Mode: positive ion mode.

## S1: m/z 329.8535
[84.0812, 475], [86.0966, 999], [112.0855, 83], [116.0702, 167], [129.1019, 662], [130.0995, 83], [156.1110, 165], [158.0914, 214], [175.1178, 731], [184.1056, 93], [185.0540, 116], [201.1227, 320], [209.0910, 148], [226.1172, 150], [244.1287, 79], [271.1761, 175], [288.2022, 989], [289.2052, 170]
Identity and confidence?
By mass alone: 116.0702 C5H10NO2+, 86.0966 C5H12N+, 84.0812 C5H10N+. Observed at 3.0 min.

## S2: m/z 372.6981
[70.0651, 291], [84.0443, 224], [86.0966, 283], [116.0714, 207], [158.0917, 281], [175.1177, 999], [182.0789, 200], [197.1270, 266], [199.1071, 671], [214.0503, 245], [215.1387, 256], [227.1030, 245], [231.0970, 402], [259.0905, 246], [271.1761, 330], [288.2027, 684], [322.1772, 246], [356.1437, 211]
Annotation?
By mass alone: 116.0714 C5H10NO2+, 86.0966 C5H12N+, 84.0443 C4H6NO+, 70.0651 C4H8N+. Observed at 1.0 min.

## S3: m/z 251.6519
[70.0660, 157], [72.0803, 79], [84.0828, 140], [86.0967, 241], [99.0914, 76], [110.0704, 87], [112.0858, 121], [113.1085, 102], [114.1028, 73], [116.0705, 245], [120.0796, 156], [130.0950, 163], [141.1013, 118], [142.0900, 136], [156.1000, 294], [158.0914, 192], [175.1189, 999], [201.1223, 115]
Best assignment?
No annotation. Observed at 0.7 min.

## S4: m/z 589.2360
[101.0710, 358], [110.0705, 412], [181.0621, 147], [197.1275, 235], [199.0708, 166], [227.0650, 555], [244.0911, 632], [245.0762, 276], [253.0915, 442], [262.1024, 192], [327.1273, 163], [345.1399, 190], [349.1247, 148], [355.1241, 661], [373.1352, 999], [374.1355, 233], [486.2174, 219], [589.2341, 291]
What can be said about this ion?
By mass alone: 101.0710 C4H9N2O+. Observed at 0.6 min.

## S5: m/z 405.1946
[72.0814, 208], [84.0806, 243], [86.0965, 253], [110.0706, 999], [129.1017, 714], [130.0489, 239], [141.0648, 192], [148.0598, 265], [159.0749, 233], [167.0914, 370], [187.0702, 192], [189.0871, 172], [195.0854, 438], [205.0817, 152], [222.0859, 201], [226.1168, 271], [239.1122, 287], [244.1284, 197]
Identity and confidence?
By mass alone: 86.0965 C5H12N+, 84.0806 C5H10N+, 72.0814 C4H10N+. Observed at 0.4 min.

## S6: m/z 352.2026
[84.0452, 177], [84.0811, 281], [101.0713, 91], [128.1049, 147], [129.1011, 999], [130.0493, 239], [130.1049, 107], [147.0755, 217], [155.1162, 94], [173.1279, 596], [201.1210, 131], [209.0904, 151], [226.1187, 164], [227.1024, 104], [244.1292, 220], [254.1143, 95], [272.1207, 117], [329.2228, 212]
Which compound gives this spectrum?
By mass alone: 101.0713 C4H9N2O+, 84.0811 C5H10N+, 84.0452 C4H6NO+. Observed at 0.8 min.

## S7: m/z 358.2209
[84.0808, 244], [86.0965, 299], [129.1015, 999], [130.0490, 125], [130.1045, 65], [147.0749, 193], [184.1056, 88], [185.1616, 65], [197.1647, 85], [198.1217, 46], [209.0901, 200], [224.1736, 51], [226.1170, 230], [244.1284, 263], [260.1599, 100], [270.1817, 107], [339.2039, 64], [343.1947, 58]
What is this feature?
By mass alone: 147.0749 C5H11N2O3+, 86.0965 C5H12N+, 84.0808 C5H10N+. Observed at 3.0 min.

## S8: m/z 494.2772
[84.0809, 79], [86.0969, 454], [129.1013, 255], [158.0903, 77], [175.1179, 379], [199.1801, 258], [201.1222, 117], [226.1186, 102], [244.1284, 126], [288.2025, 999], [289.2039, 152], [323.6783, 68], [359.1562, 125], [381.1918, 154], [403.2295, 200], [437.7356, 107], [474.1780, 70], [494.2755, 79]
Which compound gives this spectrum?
By mass alone: 86.0969 C5H12N+, 84.0809 C5H10N+. Observed at 3.0 min.

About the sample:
Source given for the study: food metagenome
MS platform: maXis
Preparation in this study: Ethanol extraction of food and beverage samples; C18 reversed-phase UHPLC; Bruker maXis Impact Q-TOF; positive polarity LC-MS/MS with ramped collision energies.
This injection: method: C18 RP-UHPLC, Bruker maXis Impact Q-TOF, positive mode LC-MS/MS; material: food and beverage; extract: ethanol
Title: Global Foodomics dataset 3500
Repository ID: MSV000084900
